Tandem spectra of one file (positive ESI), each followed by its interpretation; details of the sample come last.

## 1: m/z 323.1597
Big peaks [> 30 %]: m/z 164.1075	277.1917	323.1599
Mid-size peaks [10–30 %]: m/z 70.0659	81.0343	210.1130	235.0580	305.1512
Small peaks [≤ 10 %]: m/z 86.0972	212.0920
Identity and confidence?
C16H23N2O5+; most likely C16H22N2O5 as [M+H]+. No structure assigned. Elutes at 424 s.
Peak assignments: 323.1599: C16H23N2O5+ precursor; 305.1512: C16H21N2O4+; 212.0920: C10H14NO4+; 210.1130: C11H16NO3+; 164.1075: C10H14NO+; 86.0972: C5H12N+; 81.0343: C5H5O+; 70.0659: C4H8N+

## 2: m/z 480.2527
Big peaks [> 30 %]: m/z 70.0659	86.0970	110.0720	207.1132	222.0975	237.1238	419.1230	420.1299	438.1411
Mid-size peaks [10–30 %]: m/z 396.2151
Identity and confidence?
Low-mass fragments fit 110.0720 C5H8N3+, 86.0970 C5H12N+, 70.0659 C4H8N+. Possible markers: 110.0720 (histidine immonium), 86.0970 (leucine or isoleucine immonium), 70.0659 (proline immonium). No confident formula. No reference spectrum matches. Elutes at 425 s.

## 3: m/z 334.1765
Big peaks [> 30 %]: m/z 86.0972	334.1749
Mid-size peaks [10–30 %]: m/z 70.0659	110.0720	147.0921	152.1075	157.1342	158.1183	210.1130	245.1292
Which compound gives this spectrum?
Tentative formulas, best first: C17H24N3O4+ 0.83. Top candidate: [M+H]+ of C17H23N3O4. If C17H24N3O4+: fragment formulas: 245.1292 C14H17N2O2+, 210.1130 C11H16NO3+, 158.1183 C8H16NO2+, 157.1342 C8H17N2O+, 152.1075 C9H14NO+, 147.0921 C9H11N2+, 110.0720 C5H8N3+, 86.0972 C5H12N+, 70.0659 C4H8N+. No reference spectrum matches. Elutes at 424 s.

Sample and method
Source given for the study: cereal vinegar sediment (food)
Instrument: Q Exactive HF-X
Study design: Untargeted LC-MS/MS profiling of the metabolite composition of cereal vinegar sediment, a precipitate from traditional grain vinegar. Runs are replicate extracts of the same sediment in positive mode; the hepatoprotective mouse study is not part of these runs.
Sample metadata: method: positive mode, HSS T3, Q Exactive HF-X; material: cereal vinegar sediment; extract: 80% methanol
Data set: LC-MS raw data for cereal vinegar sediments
